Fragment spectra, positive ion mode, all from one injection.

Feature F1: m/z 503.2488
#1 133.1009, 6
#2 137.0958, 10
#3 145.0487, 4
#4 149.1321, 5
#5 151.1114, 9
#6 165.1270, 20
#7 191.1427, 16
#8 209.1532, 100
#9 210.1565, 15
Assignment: Tentatively CC1=C(C=CC(C)OC2OC(COC3OCC(O)C(O)C3O)C(O)C(O)C2O)C(C)(C)CC(=O)C1 or a related isomer (C24H38O11, [M+H]+). Estimated probability 0.51. Retention 3.4 min.
Annotated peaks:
  m/z 133.1009 C10H13+
  m/z 137.0958 C9H13O+
  m/z 149.1321 C11H17+
  m/z 151.1114 C10H15O+
  m/z 165.1270 C11H17O+
  m/z 191.1427 C13H19O+
  m/z 209.1532 C13H21O2+
Structure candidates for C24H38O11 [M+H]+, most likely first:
  25% CC1=C(C=CC(C)OC2OC(COC3OCC(O)C(O)C3O)C(O)C(O)C2O)C(C)(C)CC(=O)C1
  7% CC1=CC(=O)CC(C)(C)C1C=CC(C)OC1OC(COC2OC(CO)C(O)C2O)C(O)C(O)C1O
  5% CC1=C(C=CC(C)OC2OC(CO)C(O)C(O)C2OC2OCC(O)(CO)C2O)C(C)(C)CC(=O)C1
  3% 3-Oxo-alpha-ionol 9-[apiosyl-(1->6)-glucoside], CC1=CC(=O)CC(C)(C)C1C=CC(C)OC1OC(COC2OCC(O)(CO)C2O)C(O)C(O)C1O
  60% something else

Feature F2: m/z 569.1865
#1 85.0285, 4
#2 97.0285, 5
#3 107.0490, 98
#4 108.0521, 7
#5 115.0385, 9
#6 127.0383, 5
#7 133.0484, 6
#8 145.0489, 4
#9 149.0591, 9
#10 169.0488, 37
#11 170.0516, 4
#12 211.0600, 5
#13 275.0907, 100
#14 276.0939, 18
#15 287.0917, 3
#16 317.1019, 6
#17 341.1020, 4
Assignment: C26H33O14+; most likely C26H32O14 as [M+H]+. No structure assigned. Estimated probability 1.00. Retention 3.5 min.
Annotated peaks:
  m/z 97.0285 C5H5O2+
  m/z 107.0490 C7H7O+
  m/z 115.0385 C5H7O3+
  m/z 127.0383 C6H7O3+
  m/z 133.0484 C5H9O4+
  m/z 149.0591 C9H9O2+
  m/z 169.0488 C8H9O4+
  m/z 211.0600 C10H11O5+
  m/z 275.0907 C15H15O5+
  m/z 317.1019 C17H17O6+
  m/z 341.1020 C19H17O6+
Structure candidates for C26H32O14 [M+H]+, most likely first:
  30% O=C(CCc1ccc(O)cc1)c1c(O)cc(O)cc1OC1OC(COC2OCC(O)C(O)C2O)C(O)C(O)C1O
  4% Phloretin xylosyl-galactoside, O=C(CCc1ccc(O)cc1)c1c(O)cc(O)cc1OC1OC(CO)C(O)C(O)C1OC1OC(CO)C(O)C1O
  66% something else

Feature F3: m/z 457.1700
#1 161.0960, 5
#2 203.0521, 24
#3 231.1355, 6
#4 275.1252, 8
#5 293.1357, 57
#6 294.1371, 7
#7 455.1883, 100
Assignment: Composition C21H29O11+; not identified further. This scan alone may not settle the call. Some main peaks are unassigned, so the spectrum may be mixed. Retention 3.7 min.

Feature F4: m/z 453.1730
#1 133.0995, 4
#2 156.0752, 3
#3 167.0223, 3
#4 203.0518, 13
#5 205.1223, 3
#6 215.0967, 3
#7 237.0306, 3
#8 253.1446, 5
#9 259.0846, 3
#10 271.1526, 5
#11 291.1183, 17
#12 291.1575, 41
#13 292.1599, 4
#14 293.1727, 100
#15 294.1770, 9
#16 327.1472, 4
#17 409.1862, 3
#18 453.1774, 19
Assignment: C20H30NaO10+; most likely C20H30O10 as [M+Na]+. No structure assigned. This scan alone may not settle the call. Estimated probability 0.91. Retention 3.8 min.
Annotated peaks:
  m/z 203.0518 C6H12NaO6+
  m/z 271.1526 C14H23O5+
  m/z 291.1183 C14H20NaO5+
  m/z 291.1575 C17H23O4+

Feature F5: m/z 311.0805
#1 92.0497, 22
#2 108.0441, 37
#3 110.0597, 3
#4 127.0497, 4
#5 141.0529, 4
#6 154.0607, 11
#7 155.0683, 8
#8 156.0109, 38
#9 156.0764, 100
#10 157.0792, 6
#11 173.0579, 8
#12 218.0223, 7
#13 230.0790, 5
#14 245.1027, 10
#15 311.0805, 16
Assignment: Likely Sulfadimethoxine, COc1cc(NS(=O)(=O)c2ccc(N)cc2)nc(OC)n1 (C12H14N4O4S, [M+H]+). Estimated probability 0.79. Retention 3.9 min.
Annotated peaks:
  m/z 92.0497 C6H6N+
  m/z 108.0441 C6H6NO+
  m/z 154.0607 C6H8N3O2+
  m/z 156.0109 C6H6NO2S+
  m/z 156.0764 C6H10N3O2+
  m/z 218.0223 C6H8N3O4S+ (C6H7N lost)
  m/z 245.1027 C12H13N4O2+ (H2O2S lost)
  m/z 311.0805 C12H15N4O4S+ precursor
Structure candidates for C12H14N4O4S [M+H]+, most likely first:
  79% Sulfadimethoxine, COc1cc(NS(=O)(=O)c2ccc(N)cc2)nc(OC)n1
  9% sulphamoprine, COc1cc(OC)nc(NS(=O)(=O)c2ccc(N)cc2)n1
  5% Sulfadoxine, COc1ncnc(NS(=O)(=O)c2ccc(N)cc2)c1OC
  7% something else

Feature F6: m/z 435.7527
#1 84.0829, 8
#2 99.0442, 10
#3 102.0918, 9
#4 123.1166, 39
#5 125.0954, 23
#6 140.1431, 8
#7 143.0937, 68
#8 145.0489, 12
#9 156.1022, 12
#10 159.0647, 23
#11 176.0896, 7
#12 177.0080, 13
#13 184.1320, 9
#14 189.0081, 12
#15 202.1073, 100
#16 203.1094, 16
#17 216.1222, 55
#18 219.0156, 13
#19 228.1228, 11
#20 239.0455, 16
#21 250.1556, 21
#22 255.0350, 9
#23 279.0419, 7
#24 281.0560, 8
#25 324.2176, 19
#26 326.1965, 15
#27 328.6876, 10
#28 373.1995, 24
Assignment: Small ions: 156.1022 C8H14NO2+, 140.1431 C9H18N+, 123.1166 C9H15+, 102.0918 C5H12NO+, 99.0442 C5H7O2+. Retention 4.1 min.

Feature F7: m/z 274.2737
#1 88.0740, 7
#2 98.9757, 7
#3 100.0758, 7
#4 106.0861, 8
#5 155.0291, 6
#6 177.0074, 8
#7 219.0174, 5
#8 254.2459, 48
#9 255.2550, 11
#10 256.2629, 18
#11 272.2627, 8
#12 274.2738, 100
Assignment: Composition C16H36NO2+; not identified further. Retention 5.4 min.

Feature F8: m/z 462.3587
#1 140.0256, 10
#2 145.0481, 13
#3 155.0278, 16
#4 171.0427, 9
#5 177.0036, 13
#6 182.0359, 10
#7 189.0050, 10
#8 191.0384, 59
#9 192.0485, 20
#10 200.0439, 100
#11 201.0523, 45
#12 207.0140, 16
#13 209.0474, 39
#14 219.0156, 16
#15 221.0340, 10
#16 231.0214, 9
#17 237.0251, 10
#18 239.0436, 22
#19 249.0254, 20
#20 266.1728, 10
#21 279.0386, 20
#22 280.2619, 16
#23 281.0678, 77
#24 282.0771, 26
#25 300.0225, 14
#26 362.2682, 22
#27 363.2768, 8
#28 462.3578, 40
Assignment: Best ion formula, uncertain: C28H48NO4+. Some main peaks are unassigned, so the spectrum may be mixed. Retention 5.4 min.

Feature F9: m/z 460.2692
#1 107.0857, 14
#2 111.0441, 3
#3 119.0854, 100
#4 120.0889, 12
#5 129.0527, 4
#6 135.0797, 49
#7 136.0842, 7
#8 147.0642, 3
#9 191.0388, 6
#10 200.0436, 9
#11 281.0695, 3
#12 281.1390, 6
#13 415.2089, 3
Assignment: Small ions: 119.0854 C9H11+, 107.0857 C8H11+. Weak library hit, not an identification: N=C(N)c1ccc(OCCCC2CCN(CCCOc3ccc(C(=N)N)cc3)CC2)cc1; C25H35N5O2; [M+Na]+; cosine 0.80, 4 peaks. Retention 5.8 min.

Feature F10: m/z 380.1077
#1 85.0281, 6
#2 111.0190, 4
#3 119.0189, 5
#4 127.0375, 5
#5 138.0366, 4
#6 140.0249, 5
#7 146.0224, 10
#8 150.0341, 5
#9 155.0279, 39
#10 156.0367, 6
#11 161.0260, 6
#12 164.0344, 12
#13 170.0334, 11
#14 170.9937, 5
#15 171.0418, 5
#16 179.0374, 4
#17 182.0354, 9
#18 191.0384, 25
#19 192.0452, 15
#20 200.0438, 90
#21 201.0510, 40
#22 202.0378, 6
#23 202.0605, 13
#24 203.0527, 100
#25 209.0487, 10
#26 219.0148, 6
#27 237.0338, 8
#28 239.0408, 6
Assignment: Neutral losses: C6H12O6 to 200.0438. Small ions: 85.0281 C4H5O2+. Retention 7.8 min.

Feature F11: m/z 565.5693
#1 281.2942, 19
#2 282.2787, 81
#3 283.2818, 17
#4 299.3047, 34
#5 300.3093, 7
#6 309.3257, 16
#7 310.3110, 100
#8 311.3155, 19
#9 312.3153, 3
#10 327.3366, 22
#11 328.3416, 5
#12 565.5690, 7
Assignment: [M+H]+ of C36H72N2O2; probably N-[2-(hexadecanoylamino)ethyl]octadecanamide, CCCCCCCCCCCCCCCCCC(=O)NCCNC(=O)CCCCCCCCCCCCCCC or a near isomer. Estimated probability 0.73. Retention 9.8 min.
Annotated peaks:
  m/z 281.2942 C18H37N2+
  m/z 282.2787 C18H36NO+
  m/z 299.3047 C18H39N2O+
  m/z 309.3257 C20H41N2+
  m/z 310.3110 C20H40NO+
  m/z 327.3366 C20H43N2O+
  m/z 565.5690 C36H73N2O2+ precursor
Structure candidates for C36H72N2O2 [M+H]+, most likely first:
  73% N-[2-(hexadecanoylamino)ethyl]octadecanamide, CCCCCCCCCCCCCCCCCC(=O)NCCNC(=O)CCCCCCCCCCCCCCC
  27% something else

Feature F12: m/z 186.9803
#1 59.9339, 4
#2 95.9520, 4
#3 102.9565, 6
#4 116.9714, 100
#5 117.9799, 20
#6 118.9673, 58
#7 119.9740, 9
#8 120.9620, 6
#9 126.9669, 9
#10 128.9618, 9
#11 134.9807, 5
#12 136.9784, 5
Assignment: Reads as inorganic or metal-containing ion. Estimated probability 0.80. Retention 10.3 min.

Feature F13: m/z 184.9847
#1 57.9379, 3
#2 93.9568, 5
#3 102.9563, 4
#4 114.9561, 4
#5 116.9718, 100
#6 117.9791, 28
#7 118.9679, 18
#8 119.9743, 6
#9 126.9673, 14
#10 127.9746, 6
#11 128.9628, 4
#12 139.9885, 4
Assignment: Reads as inorganic or metal-containing ion. Estimated probability 0.80. Retention 10.5 min.

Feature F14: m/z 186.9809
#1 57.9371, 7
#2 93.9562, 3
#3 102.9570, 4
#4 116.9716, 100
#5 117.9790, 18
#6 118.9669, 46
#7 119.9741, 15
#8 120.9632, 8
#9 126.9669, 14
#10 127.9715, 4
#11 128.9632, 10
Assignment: Reads as inorganic or metal-containing ion. Estimated probability 0.80. Retention 10.9 min.

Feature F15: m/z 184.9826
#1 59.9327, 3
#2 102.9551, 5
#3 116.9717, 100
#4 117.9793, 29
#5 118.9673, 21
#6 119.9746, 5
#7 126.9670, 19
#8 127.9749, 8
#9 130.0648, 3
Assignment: Reads as inorganic or metal-containing ion. Estimated probability 0.80. Retention 11.1 min.

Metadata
Source: Malus domestica
Instrument: maXis
Method: maXis Impact HD, C18, positive
Strain: Fuji
Material: apple cider
Extract: ethanol-water (9:1)
MassIVE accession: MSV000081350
